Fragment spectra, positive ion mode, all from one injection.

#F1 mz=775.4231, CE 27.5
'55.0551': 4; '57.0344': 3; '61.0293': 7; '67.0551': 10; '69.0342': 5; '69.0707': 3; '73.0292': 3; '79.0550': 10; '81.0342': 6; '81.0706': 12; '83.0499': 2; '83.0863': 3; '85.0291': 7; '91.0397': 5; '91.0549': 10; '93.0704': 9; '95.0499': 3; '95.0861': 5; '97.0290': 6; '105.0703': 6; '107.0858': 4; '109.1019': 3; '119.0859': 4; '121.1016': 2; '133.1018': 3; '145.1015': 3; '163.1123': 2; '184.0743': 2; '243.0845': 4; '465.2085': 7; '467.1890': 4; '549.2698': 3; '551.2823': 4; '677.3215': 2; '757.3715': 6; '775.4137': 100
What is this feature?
By mass alone: 163.1123 C11H15O+, 145.1015 C11H13+, 133.1018 C10H13+, 121.1016 C9H13+, 119.0859 C9H11+, 109.1019 C8H13+, 107.0858 C8H11+, 105.0703 C8H9+, 97.0290 C5H5O2+, 95.0861 C7H11+, 95.0499 C6H7O+, 93.0704 C7H9+, 91.0549 C7H7+, 91.0397 C3H7O3+, 85.0291 C4H5O2+, 83.0499 C5H7O+, 81.0706 C6H9+, 81.0342 C5H5O+, 79.0550 C6H7+, 69.0342 C4H5O+. No confident formula. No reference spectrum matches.

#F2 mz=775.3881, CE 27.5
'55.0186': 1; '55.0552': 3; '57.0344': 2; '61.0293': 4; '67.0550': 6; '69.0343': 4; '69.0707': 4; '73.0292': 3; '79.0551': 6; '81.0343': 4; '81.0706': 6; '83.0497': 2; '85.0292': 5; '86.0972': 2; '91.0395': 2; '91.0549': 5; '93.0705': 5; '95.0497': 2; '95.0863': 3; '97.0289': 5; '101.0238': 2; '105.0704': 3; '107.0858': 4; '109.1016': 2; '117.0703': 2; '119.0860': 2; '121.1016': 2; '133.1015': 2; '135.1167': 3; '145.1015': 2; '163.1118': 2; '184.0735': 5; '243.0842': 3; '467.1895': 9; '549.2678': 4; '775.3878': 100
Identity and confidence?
By mass alone: 163.1118 C11H15O+, 145.1015 C11H13+, 135.1167 C10H15+, 133.1015 C10H13+, 121.1016 C9H13+, 119.0860 C9H11+, 117.0703 C9H9+, 109.1016 C8H13+, 107.0858 C8H11+, 105.0704 C8H9+, 101.0238 C4H5O3+, 97.0289 C5H5O2+, 95.0863 C7H11+, 95.0497 C6H7O+, 93.0705 C7H9+, 91.0549 C7H7+, 91.0395 C3H7O3+, 86.0972 C5H12N+, 85.0292 C4H5O2+, 83.0497 C5H7O+, 81.0706 C6H9+, 81.0343 C5H5O+. No confident formula. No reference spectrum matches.

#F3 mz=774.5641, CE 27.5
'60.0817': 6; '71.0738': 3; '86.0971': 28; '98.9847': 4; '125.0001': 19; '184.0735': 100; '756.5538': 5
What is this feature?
Likely formula C42H80NO9P ([M+H]+, ion C42H81NO9P+). Likely class: Glycerophospholipids. Estimated probability 0.88.
Peaks:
- m/z 756.5538 C42H79NO8P+
- m/z 184.0735 C5H15NO4P+
- m/z 125.0001 C2H6O4P+
- m/z 86.0971 C5H12N+
- m/z 60.0817 C3H10N+

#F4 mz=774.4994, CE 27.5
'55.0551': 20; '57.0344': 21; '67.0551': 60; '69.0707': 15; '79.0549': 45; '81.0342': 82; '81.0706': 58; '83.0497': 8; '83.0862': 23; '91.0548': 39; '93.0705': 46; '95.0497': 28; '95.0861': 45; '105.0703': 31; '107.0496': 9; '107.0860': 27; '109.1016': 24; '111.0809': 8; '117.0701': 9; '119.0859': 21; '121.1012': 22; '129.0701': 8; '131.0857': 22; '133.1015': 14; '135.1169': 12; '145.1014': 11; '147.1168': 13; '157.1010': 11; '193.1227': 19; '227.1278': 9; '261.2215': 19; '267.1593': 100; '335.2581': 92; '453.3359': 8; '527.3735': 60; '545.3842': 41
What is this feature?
By mass alone: 157.1010 C12H13+, 147.1168 C11H15+, 145.1014 C11H13+, 135.1169 C10H15+, 133.1015 C10H13+, 131.0857 C10H11+, 129.0701 C10H9+, 121.1012 C9H13+, 119.0859 C9H11+, 117.0701 C9H9+, 111.0809 C7H11O+, 109.1016 C8H13+, 107.0860 C8H11+, 107.0496 C7H7O+, 105.0703 C8H9+, 95.0861 C7H11+, 95.0497 C6H7O+, 93.0705 C7H9+, 91.0548 C7H7+, 83.0862 C6H11+, 83.0497 C5H7O+, 81.0706 C6H9+, 81.0342 C5H5O+, 79.0549 C6H7+. No confident formula. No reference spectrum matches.

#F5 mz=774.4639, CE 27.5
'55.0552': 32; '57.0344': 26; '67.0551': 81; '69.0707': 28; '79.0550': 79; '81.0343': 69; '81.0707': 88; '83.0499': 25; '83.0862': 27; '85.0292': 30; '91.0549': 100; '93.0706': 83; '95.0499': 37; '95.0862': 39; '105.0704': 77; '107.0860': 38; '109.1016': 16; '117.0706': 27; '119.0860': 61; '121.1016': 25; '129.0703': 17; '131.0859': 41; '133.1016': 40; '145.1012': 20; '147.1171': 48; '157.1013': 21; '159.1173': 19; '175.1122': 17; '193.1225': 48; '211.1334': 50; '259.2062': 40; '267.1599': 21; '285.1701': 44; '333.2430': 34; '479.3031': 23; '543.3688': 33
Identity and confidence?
Likely formula C39H64O14 ([M+NH4]+, ion C39H68NO14+). Estimated probability 0.81.
Peaks:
- m/z 479.3031 C27H43O7+
- m/z 333.2430 C21H33O3+
- m/z 285.1701 C15H25O5+
- m/z 267.1599 C15H23O4+
- m/z 259.2062 C18H27O+
- m/z 211.1334 C12H19O3+
- m/z 193.1225 C12H17O2+
- m/z 175.1122 C12H15O+
- m/z 159.1173 C12H15+
- m/z 157.1013 C12H13+
- m/z 147.1171 C11H15+
- m/z 145.1012 C11H13+
- m/z 133.1016 C10H13+
- m/z 131.0859 C10H11+
- m/z 129.0703 C10H9+
- m/z 121.1016 C9H13+
- m/z 119.0860 C9H11+
- m/z 117.0706 C9H9+
- m/z 109.1016 C8H13+
- m/z 107.0860 C8H11+
- m/z 105.0704 C8H9+
- m/z 95.0862 C7H11+
- m/z 95.0499 C6H7O+
- m/z 93.0706 C7H9+
- m/z 91.0549 C7H7+
- m/z 85.0292 C4H5O2+
- m/z 83.0862 C6H11+
- m/z 83.0499 C5H7O+
- m/z 81.0707 C6H9+
- m/z 81.0343 C5H5O+
- m/z 79.0550 C6H7+
- m/z 69.0707 C5H9+
- m/z 67.0551 C5H7+
- m/z 57.0344 C3H5O+
- m/z 55.0552 C4H7+

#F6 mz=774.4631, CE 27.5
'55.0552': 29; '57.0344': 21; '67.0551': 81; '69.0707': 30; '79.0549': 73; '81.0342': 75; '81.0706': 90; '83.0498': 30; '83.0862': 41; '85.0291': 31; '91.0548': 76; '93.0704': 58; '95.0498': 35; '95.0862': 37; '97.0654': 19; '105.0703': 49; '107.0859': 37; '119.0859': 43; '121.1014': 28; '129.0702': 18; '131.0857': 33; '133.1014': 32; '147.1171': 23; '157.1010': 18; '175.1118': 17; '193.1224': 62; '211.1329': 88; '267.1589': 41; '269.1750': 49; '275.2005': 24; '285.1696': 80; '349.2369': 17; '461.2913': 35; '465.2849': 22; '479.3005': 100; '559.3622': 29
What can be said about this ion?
Likely formula C39H64O14 ([M+NH4]+, ion C39H68NO14+). Estimated probability 0.81.
Peaks:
- m/z 479.3005 C27H43O7+
- m/z 465.2849 C26H41O7+
- m/z 461.2913 C27H41O6+
- m/z 349.2369 C21H33O4+
- m/z 285.1696 C15H25O5+
- m/z 275.2005 C18H27O2+
- m/z 269.1750 C15H25O4+
- m/z 267.1589 C15H23O4+
- m/z 211.1329 C12H19O3+
- m/z 193.1224 C12H17O2+
- m/z 175.1118 C12H15O+
- m/z 157.1010 C12H13+
- m/z 147.1171 C11H15+
- m/z 133.1014 C10H13+
- m/z 131.0857 C10H11+
- m/z 129.0702 C10H9+
- m/z 121.1014 C9H13+
- m/z 119.0859 C9H11+
- m/z 107.0859 C8H11+
- m/z 105.0703 C8H9+
- m/z 97.0654 C6H9O+
- m/z 95.0862 C7H11+
- m/z 95.0498 C6H7O+
- m/z 93.0704 C7H9+
- m/z 91.0548 C7H7+
- m/z 85.0291 C4H5O2+
- m/z 83.0862 C6H11+
- m/z 83.0498 C5H7O+
- m/z 81.0706 C6H9+
- m/z 81.0342 C5H5O+
- m/z 79.0549 C6H7+
- m/z 69.0707 C5H9+
- m/z 67.0551 C5H7+
- m/z 57.0344 C3H5O+
- m/z 55.0552 C4H7+

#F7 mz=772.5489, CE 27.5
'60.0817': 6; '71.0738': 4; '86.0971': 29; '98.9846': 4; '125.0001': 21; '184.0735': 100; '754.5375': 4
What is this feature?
Probably PC 34:3;O, C42H78NO9P, as [M+H]+. Estimated probability 0.87.
Peaks:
- m/z 754.5375 C42H77NO8P+
- m/z 184.0735 C5H15NO4P+
- m/z 125.0001 C2H6O4P+
- m/z 86.0971 C5H12N+
- m/z 60.0817 C3H10N+

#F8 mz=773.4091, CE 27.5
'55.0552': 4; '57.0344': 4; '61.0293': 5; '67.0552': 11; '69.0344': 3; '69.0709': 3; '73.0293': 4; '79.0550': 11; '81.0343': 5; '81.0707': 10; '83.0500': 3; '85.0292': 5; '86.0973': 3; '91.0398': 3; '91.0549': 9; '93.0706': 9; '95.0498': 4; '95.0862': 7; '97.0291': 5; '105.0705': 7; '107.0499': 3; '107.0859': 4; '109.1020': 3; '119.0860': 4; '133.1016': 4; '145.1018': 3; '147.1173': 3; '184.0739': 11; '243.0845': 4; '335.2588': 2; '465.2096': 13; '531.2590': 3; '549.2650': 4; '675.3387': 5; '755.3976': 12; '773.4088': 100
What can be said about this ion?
By mass alone: 147.1173 C11H15+, 145.1018 C11H13+, 133.1016 C10H13+, 119.0860 C9H11+, 109.1020 C8H13+, 107.0859 C8H11+, 107.0499 C7H7O+, 105.0705 C8H9+, 97.0291 C5H5O2+, 95.0862 C7H11+, 95.0498 C6H7O+, 93.0706 C7H9+, 91.0549 C7H7+, 91.0398 C3H7O3+. No confident formula. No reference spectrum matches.

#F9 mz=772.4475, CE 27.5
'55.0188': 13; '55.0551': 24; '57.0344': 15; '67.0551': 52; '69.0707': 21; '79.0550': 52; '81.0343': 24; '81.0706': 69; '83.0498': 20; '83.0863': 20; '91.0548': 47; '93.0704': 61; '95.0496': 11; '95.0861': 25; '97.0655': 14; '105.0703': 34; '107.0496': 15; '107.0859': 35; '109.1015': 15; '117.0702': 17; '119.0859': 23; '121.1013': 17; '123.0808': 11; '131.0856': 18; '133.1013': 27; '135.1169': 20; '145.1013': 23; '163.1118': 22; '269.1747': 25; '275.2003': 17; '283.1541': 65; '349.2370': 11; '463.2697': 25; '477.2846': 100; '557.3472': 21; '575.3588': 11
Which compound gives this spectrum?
Likely formula C39H62O14 ([M+NH4]+, ion C39H66NO14+). Estimated probability 0.82.
Peaks:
- m/z 575.3588 C33H51O8+
- m/z 477.2846 C27H41O7+
- m/z 463.2697 C26H39O7+
- m/z 349.2370 C21H33O4+
- m/z 283.1541 C15H23O5+
- m/z 275.2003 C18H27O2+
- m/z 269.1747 C15H25O4+
- m/z 163.1118 C11H15O+
- m/z 145.1013 C11H13+
- m/z 135.1169 C10H15+
- m/z 133.1013 C10H13+
- m/z 131.0856 C10H11+
- m/z 123.0808 C8H11O+
- m/z 121.1013 C9H13+
- m/z 119.0859 C9H11+
- m/z 117.0702 C9H9+
- m/z 109.1015 C8H13+
- m/z 107.0859 C8H11+
- m/z 107.0496 C7H7O+
- m/z 105.0703 C8H9+
- m/z 97.0655 C6H9O+
- m/z 95.0861 C7H11+
- m/z 95.0496 C6H7O+
- m/z 93.0704 C7H9+
- m/z 91.0548 C7H7+
- m/z 83.0863 C6H11+
- m/z 83.0498 C5H7O+
- m/z 81.0706 C6H9+
- m/z 81.0343 C5H5O+
- m/z 79.0550 C6H7+
- m/z 69.0707 C5H9+
- m/z 67.0551 C5H7+
- m/z 57.0344 C3H5O+
- m/z 55.0551 C4H7+
- m/z 55.0188 C3H3O+

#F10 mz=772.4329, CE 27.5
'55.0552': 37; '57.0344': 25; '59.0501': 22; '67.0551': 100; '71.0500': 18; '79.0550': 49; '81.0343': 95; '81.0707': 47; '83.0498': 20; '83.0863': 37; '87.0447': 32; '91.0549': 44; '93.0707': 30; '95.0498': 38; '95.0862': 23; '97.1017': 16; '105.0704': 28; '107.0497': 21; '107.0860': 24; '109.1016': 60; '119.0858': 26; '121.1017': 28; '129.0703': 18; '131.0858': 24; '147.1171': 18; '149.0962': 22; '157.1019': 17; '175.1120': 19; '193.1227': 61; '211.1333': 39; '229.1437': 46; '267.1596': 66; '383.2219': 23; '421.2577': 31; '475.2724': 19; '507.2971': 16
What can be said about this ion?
By mass alone: 157.1019 C12H13+, 149.0962 C10H13O+, 147.1171 C11H15+, 131.0858 C10H11+, 129.0703 C10H9+, 121.1017 C9H13+, 119.0858 C9H11+, 109.1016 C8H13+, 107.0860 C8H11+, 107.0497 C7H7O+, 105.0704 C8H9+, 97.1017 C7H13+, 95.0862 C7H11+, 95.0498 C6H7O+, 91.0549 C7H7+, 87.0447 C4H7O2+, 83.0498 C5H7O+, 79.0550 C6H7+. No confident formula. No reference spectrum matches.

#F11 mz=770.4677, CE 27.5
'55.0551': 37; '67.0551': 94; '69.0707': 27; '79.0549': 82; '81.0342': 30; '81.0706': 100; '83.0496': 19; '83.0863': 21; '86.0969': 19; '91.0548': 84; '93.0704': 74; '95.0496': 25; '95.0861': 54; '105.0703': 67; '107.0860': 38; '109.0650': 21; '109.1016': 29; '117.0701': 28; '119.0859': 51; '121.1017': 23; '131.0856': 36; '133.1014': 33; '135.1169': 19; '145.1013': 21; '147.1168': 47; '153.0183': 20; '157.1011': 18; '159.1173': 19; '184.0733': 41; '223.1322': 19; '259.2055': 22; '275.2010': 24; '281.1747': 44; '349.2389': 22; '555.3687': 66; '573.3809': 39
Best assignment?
By mass alone: 159.1173 C12H15+, 157.1011 C12H13+, 147.1168 C11H15+, 145.1013 C11H13+, 135.1169 C10H15+, 133.1014 C10H13+, 131.0856 C10H11+, 121.1017 C9H13+, 119.0859 C9H11+, 117.0701 C9H9+, 109.1016 C8H13+, 109.0650 C7H9O+, 107.0860 C8H11+, 105.0703 C8H9+, 95.0861 C7H11+, 95.0496 C6H7O+, 93.0704 C7H9+, 91.0548 C7H7+, 86.0969 C5H12N+, 83.0496 C5H7O+, 81.0706 C6H9+, 81.0342 C5H5O+, 79.0549 C6H7+. No confident formula. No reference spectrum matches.

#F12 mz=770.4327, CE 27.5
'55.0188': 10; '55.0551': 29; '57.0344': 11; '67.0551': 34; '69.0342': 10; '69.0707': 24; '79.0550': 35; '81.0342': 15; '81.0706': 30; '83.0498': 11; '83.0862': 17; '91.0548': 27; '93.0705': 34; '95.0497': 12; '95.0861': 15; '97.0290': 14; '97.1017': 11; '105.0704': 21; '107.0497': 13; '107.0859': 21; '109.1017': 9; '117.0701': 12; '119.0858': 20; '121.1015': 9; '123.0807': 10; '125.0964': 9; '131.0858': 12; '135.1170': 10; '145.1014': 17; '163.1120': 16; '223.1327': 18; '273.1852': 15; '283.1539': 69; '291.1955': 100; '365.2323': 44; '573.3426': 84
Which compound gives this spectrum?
Likely formula C39H60O14 ([M+NH4]+, ion C39H64NO14+). Estimated probability 0.75.
Peaks:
- m/z 573.3426 C33H49O8+
- m/z 365.2323 C21H33O5+
- m/z 291.1955 C18H27O3+
- m/z 283.1539 C15H23O5+
- m/z 273.1852 C18H25O2+
- m/z 223.1327 C13H19O3+
- m/z 163.1120 C11H15O+
- m/z 145.1014 C11H13+
- m/z 135.1170 C10H15+
- m/z 131.0858 C10H11+
- m/z 125.0964 C8H13O+
- m/z 123.0807 C8H11O+
- m/z 121.1015 C9H13+
- m/z 119.0858 C9H11+
- m/z 117.0701 C9H9+
- m/z 109.1017 C8H13+
- m/z 107.0859 C8H11+
- m/z 107.0497 C7H7O+
- m/z 105.0704 C8H9+
- m/z 97.1017 C7H13+
- m/z 97.0290 C5H5O2+
- m/z 95.0861 C7H11+
- m/z 95.0497 C6H7O+
- m/z 93.0705 C7H9+
- m/z 91.0548 C7H7+
- m/z 83.0862 C6H11+
- m/z 83.0498 C5H7O+
- m/z 81.0706 C6H9+
- m/z 81.0342 C5H5O+
- m/z 79.0550 C6H7+
- m/z 69.0707 C5H9+
- m/z 69.0342 C4H5O+
- m/z 67.0551 C5H7+
- m/z 57.0344 C3H5O+
- m/z 55.0551 C4H7+
- m/z 55.0188 C3H3O+

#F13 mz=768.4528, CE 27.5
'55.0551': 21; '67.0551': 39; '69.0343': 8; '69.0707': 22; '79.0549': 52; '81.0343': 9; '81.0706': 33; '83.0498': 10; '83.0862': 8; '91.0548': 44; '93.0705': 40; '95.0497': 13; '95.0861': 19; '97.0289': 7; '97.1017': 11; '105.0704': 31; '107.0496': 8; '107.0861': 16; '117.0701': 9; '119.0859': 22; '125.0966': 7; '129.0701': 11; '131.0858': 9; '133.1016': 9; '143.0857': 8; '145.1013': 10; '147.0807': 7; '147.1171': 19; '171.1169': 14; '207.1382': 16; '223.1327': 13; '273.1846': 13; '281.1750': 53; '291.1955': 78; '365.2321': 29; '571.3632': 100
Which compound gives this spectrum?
Likely formula C40H62O13 ([M+NH4]+, ion C40H66NO13+). Estimated probability 0.77.
Peaks:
- m/z 571.3632 C34H51O7+
- m/z 365.2321 C21H33O5+
- m/z 291.1955 C18H27O3+
- m/z 281.1750 C16H25O4+
- m/z 273.1846 C18H25O2+
- m/z 223.1327 C13H19O3+
- m/z 207.1382 C13H19O2+
- m/z 171.1169 C13H15+
- m/z 147.1171 C11H15+
- m/z 147.0807 C10H11O+
- m/z 145.1013 C11H13+
- m/z 143.0857 C11H11+
- m/z 133.1016 C10H13+
- m/z 131.0858 C10H11+
- m/z 129.0701 C10H9+
- m/z 125.0966 C8H13O+
- m/z 119.0859 C9H11+
- m/z 117.0701 C9H9+
- m/z 107.0861 C8H11+
- m/z 107.0496 C7H7O+
- m/z 105.0704 C8H9+
- m/z 97.1017 C7H13+
- m/z 97.0289 C5H5O2+
- m/z 95.0861 C7H11+
- m/z 95.0497 C6H7O+
- m/z 93.0705 C7H9+
- m/z 91.0548 C7H7+
- m/z 83.0862 C6H11+
- m/z 83.0498 C5H7O+
- m/z 81.0706 C6H9+
- m/z 81.0343 C5H5O+
- m/z 79.0549 C6H7+
- m/z 69.0707 C5H9+
- m/z 69.0343 C4H5O+
- m/z 67.0551 C5H7+
- m/z 55.0551 C4H7+

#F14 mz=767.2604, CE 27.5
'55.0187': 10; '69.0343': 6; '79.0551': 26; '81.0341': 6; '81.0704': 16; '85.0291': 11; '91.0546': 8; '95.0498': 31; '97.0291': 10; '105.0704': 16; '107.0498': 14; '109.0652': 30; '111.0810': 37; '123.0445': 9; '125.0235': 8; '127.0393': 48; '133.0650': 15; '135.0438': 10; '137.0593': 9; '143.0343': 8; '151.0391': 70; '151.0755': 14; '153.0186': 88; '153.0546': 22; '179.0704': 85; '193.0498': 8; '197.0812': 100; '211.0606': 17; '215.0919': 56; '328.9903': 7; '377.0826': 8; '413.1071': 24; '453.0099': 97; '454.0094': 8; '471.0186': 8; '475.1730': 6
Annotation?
Likely formula C32H46O21 ([M+H]+, ion C32H47O21+). Estimated probability 0.82.
Ranked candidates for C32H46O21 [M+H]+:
- CC1C(O)CC2C(C(=O)OCC(O)C3C(OC4OC(CO)C(O)C(O)C4O)OC=C4C(=O)OCCC43O)=COC(OC3OC(CO)C(O)C(O)C3O)C21 (0.21)
- something else (0.79)
Peaks:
- m/z 413.1071 C18H21O11+
- m/z 377.0826 C25H13O4+
- m/z 215.0919 C10H15O5+
- m/z 211.0606 C10H11O5+
- m/z 197.0812 C10H13O4+
- m/z 193.0498 C10H9O4+
- m/z 179.0704 C10H11O3+
- m/z 153.0546 C8H9O3+
- m/z 153.0186 C7H5O4+
- m/z 151.0755 C9H11O2+
- m/z 151.0391 C8H7O3+
- m/z 143.0343 C6H7O4+
- m/z 137.0593 C8H9O2+
- m/z 135.0438 C8H7O2+
- m/z 133.0650 C9H9O+
- m/z 127.0393 C6H7O3+
- m/z 125.0235 C6H5O3+
- m/z 123.0445 C7H7O2+
- m/z 111.0810 C7H11O+
- m/z 109.0652 C7H9O+
- m/z 107.0498 C7H7O+
- m/z 105.0704 C8H9+
- m/z 97.0291 C5H5O2+
- m/z 95.0498 C6H7O+
- m/z 91.0546 C7H7+
- m/z 85.0291 C4H5O2+
- m/z 81.0704 C6H9+
- m/z 81.0341 C5H5O+
- m/z 79.0551 C6H7+
- m/z 69.0343 C4H5O+
- m/z 55.0187 C3H3O+

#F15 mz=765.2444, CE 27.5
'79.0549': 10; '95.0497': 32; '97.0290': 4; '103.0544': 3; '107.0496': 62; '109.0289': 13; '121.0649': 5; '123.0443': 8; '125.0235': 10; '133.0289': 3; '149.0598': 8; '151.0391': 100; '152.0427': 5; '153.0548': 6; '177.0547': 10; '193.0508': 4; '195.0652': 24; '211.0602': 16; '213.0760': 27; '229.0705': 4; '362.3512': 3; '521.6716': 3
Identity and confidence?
Best ion formula, uncertain: C32H45O21+. Estimated probability 0.59.
Peaks:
- m/z 229.0705 C10H13O6+
- m/z 213.0760 C10H13O5+
- m/z 211.0602 C10H11O5+
- m/z 195.0652 C10H11O4+
- m/z 193.0508 C10H9O4+
- m/z 177.0547 C10H9O3+
- m/z 153.0548 C8H9O3+
- m/z 151.0391 C8H7O3+
- m/z 149.0598 C9H9O2+
- m/z 125.0235 C6H5O3+
- m/z 123.0443 C7H7O2+
- m/z 121.0649 C8H9O+
- m/z 109.0289 C6H5O2+
- m/z 107.0496 C7H7O+
- m/z 97.0290 C5H5O2+
- m/z 95.0497 C6H7O+
- m/z 79.0549 C6H7+

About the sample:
Source given for the study: Nyssa sinensis
Acquired on: Q Exactive
Dataset: Reference metabolome of Nyssa sinensis, several tissues, redundant spectra removed
